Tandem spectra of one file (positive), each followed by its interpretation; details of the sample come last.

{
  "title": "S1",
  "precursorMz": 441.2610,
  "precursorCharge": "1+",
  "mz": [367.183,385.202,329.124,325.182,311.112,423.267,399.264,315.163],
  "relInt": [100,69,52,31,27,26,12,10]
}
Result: The ion is C27H37O5+. A better scan would help confirm this. Much of the strong signal is not assigned to this ion. It comes off at 20.4 min.

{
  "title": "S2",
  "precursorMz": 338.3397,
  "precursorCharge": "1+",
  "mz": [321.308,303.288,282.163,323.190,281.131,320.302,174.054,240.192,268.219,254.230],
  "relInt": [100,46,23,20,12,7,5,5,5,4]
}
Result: Ion formula probably C22H44NO+. A better scan would help confirm this. Much of the strong signal is not assigned to this ion. It comes off at 20.4 min.

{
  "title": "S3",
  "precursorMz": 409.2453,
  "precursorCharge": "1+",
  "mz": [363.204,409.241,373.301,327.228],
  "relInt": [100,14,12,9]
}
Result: Ion formula probably C25H33N2O3+. A better scan would help confirm this. It comes off at 20.5 min.
Fragment ions: 363.204: C23H27N2O2+ (loss of C2H6O)

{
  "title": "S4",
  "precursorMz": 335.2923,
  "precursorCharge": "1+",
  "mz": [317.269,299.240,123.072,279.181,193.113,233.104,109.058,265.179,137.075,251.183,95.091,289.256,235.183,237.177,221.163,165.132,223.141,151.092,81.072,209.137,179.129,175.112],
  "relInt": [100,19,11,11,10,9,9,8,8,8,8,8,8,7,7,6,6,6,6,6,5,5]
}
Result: The ion is C22H39O2+. A better scan would help confirm this. Much of the strong signal is not assigned to this ion. It comes off at 19.9 min.

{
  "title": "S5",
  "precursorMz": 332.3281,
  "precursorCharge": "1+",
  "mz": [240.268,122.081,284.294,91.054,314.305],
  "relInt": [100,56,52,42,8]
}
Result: By mass alone: 122.081 C4H12NO3+, 91.054 C7H7+. It comes off at 20.4 min.

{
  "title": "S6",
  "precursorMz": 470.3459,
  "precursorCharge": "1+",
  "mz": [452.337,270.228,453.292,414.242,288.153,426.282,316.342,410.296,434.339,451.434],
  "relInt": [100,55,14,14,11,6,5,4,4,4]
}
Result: Ion formula probably C26H48NO6+. A better scan would help confirm this. It comes off at 20.7 min.

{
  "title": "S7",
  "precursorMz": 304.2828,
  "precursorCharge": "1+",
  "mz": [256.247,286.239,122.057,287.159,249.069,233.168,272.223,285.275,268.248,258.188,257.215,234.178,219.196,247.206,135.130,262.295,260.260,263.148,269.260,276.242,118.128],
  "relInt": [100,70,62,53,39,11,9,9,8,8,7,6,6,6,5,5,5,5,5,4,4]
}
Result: The ion is C17H38NO3+. A better scan would help confirm this. Much of the strong signal is not assigned to this ion. It comes off at 20.3 min.

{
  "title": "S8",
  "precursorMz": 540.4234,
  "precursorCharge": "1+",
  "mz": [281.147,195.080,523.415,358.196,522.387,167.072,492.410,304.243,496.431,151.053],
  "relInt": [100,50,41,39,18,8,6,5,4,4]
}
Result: Ion formula probably C31H58NO6+. Much of the strong signal is not assigned to this ion. It comes off at 20.6 min.

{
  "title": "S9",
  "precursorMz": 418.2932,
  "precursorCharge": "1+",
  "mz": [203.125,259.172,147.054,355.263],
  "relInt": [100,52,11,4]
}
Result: Ion formula probably C25H40NO4+. Much of the strong signal is not assigned to this ion. It comes off at 20.8 min.

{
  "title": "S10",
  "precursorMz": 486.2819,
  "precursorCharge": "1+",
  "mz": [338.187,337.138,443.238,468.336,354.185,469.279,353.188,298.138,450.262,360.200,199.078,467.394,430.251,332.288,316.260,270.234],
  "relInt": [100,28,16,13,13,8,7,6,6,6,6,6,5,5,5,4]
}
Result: Ion formula probably C28H40NO6+. A better scan would help confirm this. It comes off at 20.6 min.
Fragment ions: 450.262: C28H36NO4+ (loss of 2 H2O); 353.188: C26H25O+ (loss of C2H15NO5); 338.187: C22H26O3+•

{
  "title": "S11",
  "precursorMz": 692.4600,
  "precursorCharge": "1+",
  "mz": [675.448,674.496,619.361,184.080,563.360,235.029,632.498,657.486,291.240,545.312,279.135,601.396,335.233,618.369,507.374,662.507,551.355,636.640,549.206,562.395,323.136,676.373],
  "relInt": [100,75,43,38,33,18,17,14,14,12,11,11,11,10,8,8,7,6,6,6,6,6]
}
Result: Ion formula probably C41H62N3O6+. A better scan would help confirm this. Much of the strong signal is not assigned to this ion. It comes off at 19.9 min.

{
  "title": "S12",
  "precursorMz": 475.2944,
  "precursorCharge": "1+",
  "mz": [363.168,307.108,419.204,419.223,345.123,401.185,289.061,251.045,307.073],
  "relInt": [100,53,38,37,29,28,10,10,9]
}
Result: The ion is C28H44O4P+. A better scan would help confirm this. Much of the strong signal is not assigned to this ion. It comes off at 20.4 min.

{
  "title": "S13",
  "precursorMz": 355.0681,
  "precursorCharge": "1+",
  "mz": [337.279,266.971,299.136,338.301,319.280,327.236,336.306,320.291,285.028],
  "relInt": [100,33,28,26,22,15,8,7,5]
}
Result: Likely siloxane background ion. A better scan would help confirm this. It comes off at 20.8 min.

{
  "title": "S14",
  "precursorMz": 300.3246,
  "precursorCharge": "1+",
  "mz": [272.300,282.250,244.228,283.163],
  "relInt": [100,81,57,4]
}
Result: Ion formula probably C19H42NO+. A better scan would help confirm this. Much of the strong signal is not assigned to this ion. It comes off at 20.1 min.

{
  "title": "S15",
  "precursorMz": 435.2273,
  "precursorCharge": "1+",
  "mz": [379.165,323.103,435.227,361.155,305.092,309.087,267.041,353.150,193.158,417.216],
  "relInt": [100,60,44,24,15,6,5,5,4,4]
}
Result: Candidate ion formulas, none certain: C24H36O5P+ (score 0.50, explains 96%). Neutral losses: C4H8 to 379.165. It comes off at 20.2 min.

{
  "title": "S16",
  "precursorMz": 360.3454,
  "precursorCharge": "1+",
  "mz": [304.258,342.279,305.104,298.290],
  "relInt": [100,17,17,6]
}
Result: Ion formula probably C21H46NO3+. Much of the strong signal is not assigned to this ion. It comes off at 20.2 min.

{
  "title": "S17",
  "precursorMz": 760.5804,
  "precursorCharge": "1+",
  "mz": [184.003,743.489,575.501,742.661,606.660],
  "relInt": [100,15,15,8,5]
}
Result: Ion formula probably C42H83NO8P+. A better scan would help confirm this. It comes off at 20.1 min.

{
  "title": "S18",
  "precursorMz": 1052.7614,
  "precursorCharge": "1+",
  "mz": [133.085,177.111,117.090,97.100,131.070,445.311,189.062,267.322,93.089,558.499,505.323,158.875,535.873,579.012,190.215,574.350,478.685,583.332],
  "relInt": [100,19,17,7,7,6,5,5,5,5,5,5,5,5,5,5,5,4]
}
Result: Ion C52H110NO19+, likely [M+NH4]+ of C52H106O19; structure open. It comes off at 20.9 min.
Fragment ions: 177.111: C8H17O4+; 133.085: C6H13O3+; 131.070: C6H11O3+; 117.090: C6H13O2+; 97.100: C7H13+
Possible structures for C52H106O19 [M+NH4]+ (probability): CCCCCCCCCCCCCCCCOCCOCCOCCOCCOCCOCCOCCOCCOCCOCCOCCOCCOCCOCCOCCOCCOCCOCCO 0.45; other 0.55

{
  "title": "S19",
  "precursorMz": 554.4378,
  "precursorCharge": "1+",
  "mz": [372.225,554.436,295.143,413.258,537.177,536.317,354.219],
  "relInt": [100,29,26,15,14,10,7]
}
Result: Ion formula probably C32H60NO6+. A better scan would help confirm this. Much of the strong signal is not assigned to this ion. It comes off at 19.9 min.

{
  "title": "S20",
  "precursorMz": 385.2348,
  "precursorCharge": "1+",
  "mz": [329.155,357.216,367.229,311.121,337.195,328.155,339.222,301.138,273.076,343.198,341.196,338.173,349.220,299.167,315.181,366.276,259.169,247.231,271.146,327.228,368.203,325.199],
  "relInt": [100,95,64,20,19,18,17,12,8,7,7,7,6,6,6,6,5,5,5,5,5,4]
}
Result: Ion formula probably C24H33O4+. A better scan would help confirm this. Much of the strong signal is not assigned to this ion. It comes off at 20.1 min.

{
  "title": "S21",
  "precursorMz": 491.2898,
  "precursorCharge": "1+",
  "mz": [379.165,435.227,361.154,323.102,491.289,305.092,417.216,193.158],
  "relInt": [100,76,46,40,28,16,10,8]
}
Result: Ion C28H44O5P+, likely [M+H]+ of C28H43O5P; structure open. It comes off at 20.2 min.
Fragment ions: 491.289: precursor; 435.227: C24H36O5P+ (loss of C4H8); 417.216: C24H34O4P+ (loss of C4H10O); 379.165: C20H28O5P+ (loss of C8H16); 361.154: C20H26O4P+ (loss of C8H18O); 323.102: C16H20O5P+ (loss of C12H24); 305.092: C16H18O4P+ (loss of C12H26O); 193.158: C13H21O+

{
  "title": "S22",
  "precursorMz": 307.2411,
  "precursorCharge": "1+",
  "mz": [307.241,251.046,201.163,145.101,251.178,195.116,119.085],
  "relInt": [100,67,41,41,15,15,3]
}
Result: Neutral losses: C4H8 to 251.178. By mass alone: 145.101 C11H13+. It comes off at 20.7 min.

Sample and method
Organism: Homo sapiens
Mass spectrometer: LTQ Orbitrap Velos
Preparation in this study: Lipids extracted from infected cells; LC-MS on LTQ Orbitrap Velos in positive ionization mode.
Run details: material: cells; treatment: icSARS-CoV delta ORF6 mutant infection; dose: MOI 5; method: lipidomics, positive ionization, LTQ Orbitrap Velos; time: 36 h post-infection; strain: 2B4
Dataset: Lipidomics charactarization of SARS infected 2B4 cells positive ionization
Keywords: proteomics
Repository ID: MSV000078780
